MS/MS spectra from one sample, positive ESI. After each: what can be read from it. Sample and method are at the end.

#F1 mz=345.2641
81.0700	64	C6H9+
93.0699	55	C7H9+
95.0855	59	C7H11+
107.0855	42	C8H11+
109.1012	34	C8H13+
121.1012	100	C9H13+
135.1168	73	C10H15+
149.1326	29	C11H17+ (C8H20O5 lost)
259.2057	34	C18H27O+ (CH10O4 lost)
277.2159	75	C18H29O2+ (CH8O3 lost)
Annotation: Tentatively the lipid FA 18:1;O3 methyl ester (C19H36O5, [M+H]+). Elutes at 251 s.

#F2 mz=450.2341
91.0542	26	C7H7+
95.0856	2
105.0699	46	C8H9+
119.0855	5	C9H11+
133.1012	100	C10H13+
135.0809	1
164.0927	9	C6H14NO4+
313.1652	2
351.4091	1
373.1863	7	C18H29O8+ (C2H7NO2 lost)
Annotation: Ion C20H36NO10+, likely [M+NH4]+ of C20H32O10; structure open. A better scan would help confirm this. Elutes at 252 s.

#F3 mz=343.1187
109.1013	2
149.0598	28	C9H9O2+ (C10H10O4 lost)
240.2323	60
297.0751	13	C17H13O5+ (C2H6O lost)
299.0911	24	C17H15O5+ (C2H4O lost)
311.0917	3	C18H15O5+ (CH4O lost)
313.0704	13	C17H13O6+ (C2H6 lost)
327.0861	22	C18H15O6+ (CH4 lost)
328.0942	33	C18H16O6+•
343.1180	100	C19H19O6+ (precursor)
Annotation: Ion C19H19O6+, likely [M+H]+ of C19H18O6; structure open. Class: Flavonoids. Elutes at 255 s.

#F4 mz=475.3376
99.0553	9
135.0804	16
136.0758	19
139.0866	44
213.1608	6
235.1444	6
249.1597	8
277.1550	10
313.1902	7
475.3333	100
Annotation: Small ions: 99.0553 C4H7N2O+. Elutes at 255 s.

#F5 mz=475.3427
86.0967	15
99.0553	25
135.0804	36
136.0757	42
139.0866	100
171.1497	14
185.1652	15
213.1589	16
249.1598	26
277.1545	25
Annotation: Small ions: 171.1497 C9H19N2O+, 99.0553 C4H7N2O+, 86.0967 C5H12N+. Elutes at 255 s.

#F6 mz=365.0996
107.0857	2	C8H11+
147.0437	3	C9H7O2+
271.0656	2
296.2562	3
309.0595	10
327.0683	3
335.0524	31	C17H12NaO6+ (C2H6 lost)
349.0732	4
350.0767	46	C18H15NaO6+•
365.0996	100	C19H18NaO6+ (precursor)
Annotation: [M+Na]+ of C19H18O6; a weak lead is 6-Demethoxytangeretin, COc1ccc(-c2cc(=O)c3c(OC)cc(OC)c(OC)c3o2)cc1 or something close to it. Elutes at 256 s.
Chance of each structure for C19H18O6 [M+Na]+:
  Scutellarein tetramethyl ether, COc1ccc(-c2cc(=O)c3c(OC)c(OC)c(OC)cc3o2)cc1 (0.30)
  6-Demethoxytangeretin, COc1ccc(-c2cc(=O)c3c(OC)cc(OC)c(OC)c3o2)cc1 (0.07)
  not listed (0.63)

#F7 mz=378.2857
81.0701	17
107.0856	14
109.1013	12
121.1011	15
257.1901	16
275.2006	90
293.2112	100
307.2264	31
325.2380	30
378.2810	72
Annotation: Ranked ion formulas (unconfirmed): C19H40NO6+ (95% of fragment height). Under C19H40NO6+: peaks explained: 325.2380 C19H33O4+, 307.2264 C19H31O3+, 293.2112 C18H29O3+, 275.2006 C18H27O2+, 121.1011 C9H13+, 109.1013 C8H13+, 107.0856 C8H11+, 81.0701 C6H9+. Elutes at 257 s.

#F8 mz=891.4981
86.0965	55	C5H12N+
136.0759	100	C8H10NO+
181.0972	10	C9H13N2O2+
198.1504	8
235.1440	9	C13H19N2O2+
291.1696	9	C16H23N2O3+
299.1390	16	C17H19N2O3+
462.2737	8
625.3375	45
891.4957	11	C46H67N8O10+ (precursor)
Annotation: Tentative composition C46H67N8O10+. Elutes at 259 s.

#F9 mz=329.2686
81.0701	42	C6H9+
95.0856	49	C7H11+
109.1012	33	C8H13+
121.1012	16	C9H13+
123.1168	18	C9H15+
135.1168	15	C10H15+ (C9H22O4 lost)
243.2108	13	C18H27+ (CH10O4 lost)
261.2213	33	C18H29O+ (CH8O3 lost)
279.2317	100	C18H31O2+ (CH6O2 lost)
297.2422	12	C18H33O3+ (CH4O lost)
Annotation: Tentatively the lipid FA 18:1;O2 methyl ester (C19H36O4, [M+H]+). Elutes at 261 s.

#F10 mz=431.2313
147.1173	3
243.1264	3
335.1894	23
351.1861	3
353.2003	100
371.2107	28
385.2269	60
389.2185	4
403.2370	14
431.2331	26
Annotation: Ranked ion formulas (unconfirmed): C27H31N2O3+ (78% of fragment height); C20H36N2O6P+ (81% of fragment height). Neutral losses: CO to 403.2370, CH2O2 to 385.2269, C2H4O2 to 371.2107. Elutes at 262 s.

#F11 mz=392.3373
81.0699	11	C6H9+
95.0856	18	C7H11+
109.1013	16	C8H13+
149.0233	15
261.2222	18	C18H29O+ (C3H17NO4 lost)
279.2321	100	C18H31O2+ (C3H15NO3 lost)
297.2420	43	C18H33O3+ (C3H13NO2 lost)
311.1983	10
311.2594	12	C19H35O3+ (C2H11NO2 lost)
339.1936	10
Annotation: Ion C21H46NO5+, likely [M+NH4]+ of C21H42O5; structure open. Elutes at 262 s.

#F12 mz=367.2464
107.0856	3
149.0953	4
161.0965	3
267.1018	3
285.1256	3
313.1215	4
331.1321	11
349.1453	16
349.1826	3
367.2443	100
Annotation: Tentative composition C19H36NaO5+. Another ion of the same compound would help confirm this. Elutes at 265 s.

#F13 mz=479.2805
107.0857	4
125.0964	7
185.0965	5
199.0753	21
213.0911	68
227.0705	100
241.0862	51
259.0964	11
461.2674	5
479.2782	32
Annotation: Ranked ion formulas (unconfirmed): C30H39O5+ (100% of fragment height). The first would be C30H38O5 as [M+H]+. Under C30H39O5+: assigned ions: 461.2674 C30H37O4+, 259.0964 C15H15O4+, 241.0862 C15H13O3+, 227.0705 C14H11O3+, 213.0911 C14H13O2+, 199.0753 C13H11O2+, 185.0965 C13H13O+, 125.0964 C8H13O+, 107.0857 C8H11+. Elutes at 267 s.

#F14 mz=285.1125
85.0650	3
103.0543	1
131.0490	9	C9H7O+ (C8H10O3 lost)
181.0496	100	C9H9O4+ (C8H8 lost)
225.1276	2
240.2330	1
253.0859	3
267.1363	1
267.1750	3
285.1121	76	C17H17O4+ (precursor)
Annotation: [M+H]+ of C17H16O4; a weak lead is Flavokawain b, COc1cc(O)c(C(=O)C=Cc2ccccc2)c(OC)c1 or something close to it. Elutes at 268 s.
Chance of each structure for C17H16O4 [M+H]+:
  Flavokawain b, COc1cc(O)c(C(=O)C=Cc2ccccc2)c(OC)c1 (0.18)
  Alpinetin Methyl Ether, COc1cc(OC)c2c(c1)OC(c1ccccc1)CC2=O (0.09)
  2',4'-dihydroxy-3'-methyl-6'-methoxychalcone, COc1cc(O)c(C)c(O)c1C(=O)C=Cc1ccccc1 (0.03)
  not listed (0.70)

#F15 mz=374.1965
121.1008	4
139.1119	11	C9H15O+
149.0963	10	C10H13O+
151.1118	13	C10H15O+
163.0387	5	C9H7O3+
167.1067	27	C10H15O2+
311.2352	7
329.1380	100	C19H21O5+ (C2H7N lost)
339.2318	8
357.2428	4
Annotation: Tentative composition C21H28NO5+. Elutes at 269 s.

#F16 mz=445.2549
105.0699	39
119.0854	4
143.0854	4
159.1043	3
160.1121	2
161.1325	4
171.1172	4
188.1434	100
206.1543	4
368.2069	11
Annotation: Ranked ion formulas (unconfirmed): C21H37N2O8+ (100% of fragment height). Small ions: 105.0699 C8H9+. Elutes at 269 s.

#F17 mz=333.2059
98.9842	89
107.0852	7	C8H11+
176.9891	15
229.1947	8	C17H25+ (C3H4O4 lost)
241.1946	12	C18H25+ (C2H4O4 lost)
255.1380	27	C17H19O2+ (C3H10O2 lost)
269.1899	13	C19H25O+ (CH2O2 + H2O lost)
297.1848	21	C20H25O2+ (2 H2O lost)
315.1954	88	C20H27O3+ (H2O lost)
333.2055	100	C20H29O4+ (precursor)
Annotation: Composition C20H29O4+; not identified further. Elutes at 275 s.

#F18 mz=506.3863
95.0856	54	C7H11+
107.0857	59	C8H11+
119.0856	56	C9H11+
125.0962	73	C8H13O+
187.1481	75	C14H19+
189.1638	52	C14H21+
201.1636	100	C15H21+
407.3309	83	C29H43O+ (CH9NO4 lost)
435.3294	56
453.3390	73	C30H45O3+ (2 H2O + NH3 lost)
Annotation: [M+NH4]+ of C30H48O5; a weak lead is Asiatic Acid, CC1CCC2(C(=O)O)CCC3(C)C(=CCC4C5(C)CC(O)C(O)C(C)(CO)C5CCC43C)C2C1C or something close to it. Class: Prenol lipids. Elutes at 279 s.
Chance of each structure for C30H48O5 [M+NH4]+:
  Asiatic Acid, CC1CCC2(C(=O)O)CCC3(C)C(=CCC4C5(C)CC(O)C(O)C(C)(CO)C5CCC43C)C2C1C (0.28)
  bayogenin, CC1(C)CCC2(C(=O)O)CCC3(C)C(=CCC4C5(C)CC(O)C(O)C(C)(CO)C5CCC43C)C2C1 (0.12)
  uncaric acid, CC1CCC2(C(=O)O)CCC3(C)C(=CCC4C5(C)CCC(O)C(C)(C)C5C(O)CC43C)C2C1(C)O (0.09)
  Uncargenin C, CC1(C)CCC2(C(=O)O)CCC3(C)C(=CCC4C5(C)CCC(O)C(C)(CO)C5C(O)CC43C)C2C1 (0.09)
  arjunic acid, CC1(C)CCC2(C(=O)O)CCC3(C)C(=CCC4C5(C)CC(O)C(O)C(C)(C)C5CCC43C)C2C1O (0.06)
  not listed (0.36)

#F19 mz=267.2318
81.0701	56	C6H9+ (C11H22O2 lost)
83.0857	49	C6H11+ (C11H20O2 lost)
95.0855	80	C7H11+ (C10H20O2 lost)
97.1013	67	C7H13+ (C10H18O2 lost)
109.1013	43	C8H13+ (C9H18O2 lost)
121.1011	67	C9H13+ (C8H18O2 lost)
135.1168	69	C10H15+ (C7H16O2 lost)
147.1167	30
217.1954	100	C16H25+ (CH6O2 lost)
235.2059	75	C16H27O+ (CH4O lost)
Annotation: Composition C17H31O2+; not identified further. Elutes at 280 s.

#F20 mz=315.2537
81.0701	27	C6H9+
95.0855	35	C7H11+
109.1012	27	C8H13+
121.1012	17	C9H13+ (C9H22O4 lost)
123.1167	13	C9H15+ (C9H20O4 lost)
135.1166	13	C10H15+ (C8H20O4 lost)
243.2107	13	C18H27+ (H8O4 lost)
261.2212	33	C18H29O+ (3 H2O lost)
269.1898	35
279.2318	100	C18H31O2+ (2 H2O lost)
Annotation: Ion C18H35O4+, likely [M+H]+ of C18H34O4; structure open. Elutes at 280 s.
Chance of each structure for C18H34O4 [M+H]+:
  18-hydroxy-(9,10)-epoxy-octadecanoate, O=C(O)CCCCCCCC1OC1CCCCCCCCO (0.10)
  not listed (0.90)

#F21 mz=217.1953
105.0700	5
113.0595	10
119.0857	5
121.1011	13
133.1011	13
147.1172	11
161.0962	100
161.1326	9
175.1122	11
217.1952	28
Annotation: Composition C16H25+; not identified further. A better scan would help confirm this. Much of the strong signal is not assigned to this ion. Elutes at 280 s.

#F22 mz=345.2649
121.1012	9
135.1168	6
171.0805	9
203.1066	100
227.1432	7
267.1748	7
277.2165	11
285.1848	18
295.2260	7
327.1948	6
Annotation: Small ions: 135.1168 C10H15+, 121.1012 C9H13+. Elutes at 281 s.

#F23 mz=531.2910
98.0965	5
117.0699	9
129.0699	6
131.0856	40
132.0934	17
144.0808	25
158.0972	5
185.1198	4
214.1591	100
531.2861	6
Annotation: Ranked ion formulas (unconfirmed): C25H43N2O10+ (100% of fragment height). Small ions: 158.0972 C11H12N+, 144.0808 C10H10N+, 131.0856 C10H11+, 129.0699 C10H9+, 117.0699 C9H9+. Elutes at 281 s.

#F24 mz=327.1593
98.9842	41
159.0803	21	C11H11O+ (C9H12O3 lost)
211.1117	9	C15H15O+ (C5H8O3 lost)
238.0991	8
239.1071	26	C16H15O2+ (C4H8O2 lost)
281.1537	67	C19H21O2+ (CH2O2 lost)
283.1705	16	C19H23O2+ (CO2 lost)
299.1638	100	C19H23O3+ (CO lost)
309.1843	12
327.1585	50	C20H23O4+ (precursor)
Annotation: Tentative composition C20H23O4+. Elutes at 282 s.

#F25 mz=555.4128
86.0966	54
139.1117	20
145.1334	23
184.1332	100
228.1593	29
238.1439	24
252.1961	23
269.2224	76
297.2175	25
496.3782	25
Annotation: Small ions: 86.0966 C5H12N+. Commonly read as 86.0966 (leucine or isoleucine immonium), though other structures fit. Elutes at 282 s.

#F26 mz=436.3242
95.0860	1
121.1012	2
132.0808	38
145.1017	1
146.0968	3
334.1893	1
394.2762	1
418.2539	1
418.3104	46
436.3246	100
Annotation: Small ions: 146.0968 C10H12N+, 132.0808 C9H10N+. Elutes at 285 s.

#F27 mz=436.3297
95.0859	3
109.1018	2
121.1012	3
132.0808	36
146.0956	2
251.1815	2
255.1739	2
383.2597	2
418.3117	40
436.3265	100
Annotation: Small ions: 146.0956 C10H12N+, 132.0808 C9H10N+, 121.1012 C9H13+, 95.0859 C7H11+. Elutes at 286 s.

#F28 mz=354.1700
150.0775	100
249.1148	13	C17H15NO+•
263.1069	34	C18H15O2+ (C3H9NO2 lost)
264.1146	17	C18H16O2+•
265.1102	23	C17H15NO2+•
280.1087	29	C18H16O3+•
280.1345	12	C18H18NO2+ (C3H6O2 lost)
295.1325	50	C19H19O3+ (C2H5NO lost)
307.1198	26	C19H17NO3+•
322.1436	27	C20H20NO3+ (CH4O lost)
Annotation: Composition C21H24NO4+; not identified further. Elutes at 288 s.

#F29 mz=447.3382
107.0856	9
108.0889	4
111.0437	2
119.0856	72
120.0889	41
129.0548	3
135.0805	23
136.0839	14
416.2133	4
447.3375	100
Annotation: Small ions: 119.0856 C9H11+, 107.0856 C8H11+. Elutes at 288 s.

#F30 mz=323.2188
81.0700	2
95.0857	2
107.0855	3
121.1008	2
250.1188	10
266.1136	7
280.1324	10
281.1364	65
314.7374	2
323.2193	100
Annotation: Composition C17H32NaO4+; not identified further. Another ion of the same compound would help confirm this. Elutes at 288 s.

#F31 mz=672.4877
97.0649	13	C6H9O+
115.0754	100	C6H11O2+
117.0911	82	C6H13O2+
118.1294	7
122.0073	5
175.1327	28	C9H19O3+
306.8123	7
342.2152	7
456.5179	7
Annotation: Ion C33H70NO12+, likely [M+NH4]+ of C33H66O12; structure open. Elutes at 291 s.
Chance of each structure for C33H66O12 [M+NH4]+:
  CC(O)COC(C)COC(C)COC(C)COC(C)COC(C)COC(C)COC(C)COC(C)COC(C)COCC1CO1 (in silico) (0.13)
  not listed (0.87)

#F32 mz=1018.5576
83.0493	24	C5H7O+
85.0285	100	C4H5O2+
111.0441	36	C6H7O2+
115.0391	26	C5H7O3+
129.0547	56	C6H9O3+
253.1941	33	C19H25+
271.2056	28	C19H27O+
293.1242	29	C12H21O8+
397.3116	38	C27H41O2+
415.3211	47	C27H43O3+
Annotation: [M+NH4]+ of C50H80O20; a weak lead is CC1CCC2(OC1)OC1CC3C4CC=C5CC(OC6OC(CO)C(OC7OC(C)C(O)C(O)C7OC7OCC(O)C(O)C7O)C(O)C6OC6OC(C)C(O)C(O)C6O)CCC5(C)C4CCC3(C)C1C2C or something close to it. Elutes at 291 s.
Chance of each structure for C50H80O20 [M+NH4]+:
  CC1CCC2(OC1)OC1CC3C4CC=C5CC(OC6OC(CO)C(OC7OC(C)C(O)C(O)C7OC7OCC(O)C(O)C7O)C(O)C6OC6OC(C)C(O)C(O)C6O)CCC5(C)C4CCC3(C)C1C2C (0.09)
  CC1CCC2(OC1)OC1CC3C4CC=C5CC(OC6OC(CO)C(OC7OC(C)C(O)C(OC8OCC(O)C(O)C8O)C7O)C(O)C6OC6OC(C)C(O)C(O)C6O)CCC5(C)C4CCC3(C)C1C2C (0.05)
  not listed (0.86)

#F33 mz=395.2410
77.0416	1
83.0856	1
93.0707	1
95.0855	3	C7H11+
135.1170	1
183.1170	1
185.0422	22	C6H10NaO5+
187.0578	35	C6H12NaO5+
377.2299	1
395.2402	100	C20H36NaO6+ (precursor)
Annotation: Tentative composition C20H36NaO6+. Elutes at 292 s.

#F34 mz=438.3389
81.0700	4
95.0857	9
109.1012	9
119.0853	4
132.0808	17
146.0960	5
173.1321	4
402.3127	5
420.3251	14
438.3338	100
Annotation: Ranked ion formulas (unconfirmed): C29H44NO2+ (76% of fragment height). Under C29H44NO2+: peaks explained: 420.3251 C29H42NO+, 173.1321 C13H17+, 146.0960 C10H12N+, 132.0808 C9H10N+, 119.0853 C9H11+, 109.1012 C8H13+, 95.0857 C7H11+, 81.0700 C6H9+. Elutes at 292 s.

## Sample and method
The study covers: Pseudomonas, Bacillus, Melon
Mass spectrometer: Q Exactive
Study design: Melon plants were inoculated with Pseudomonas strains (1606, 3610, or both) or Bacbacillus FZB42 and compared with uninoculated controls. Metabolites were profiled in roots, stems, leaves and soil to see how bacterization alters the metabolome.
Material: soil
Treatment: uninoculated control
Dataset: bacterized plants
Keywords: Bacterized plants
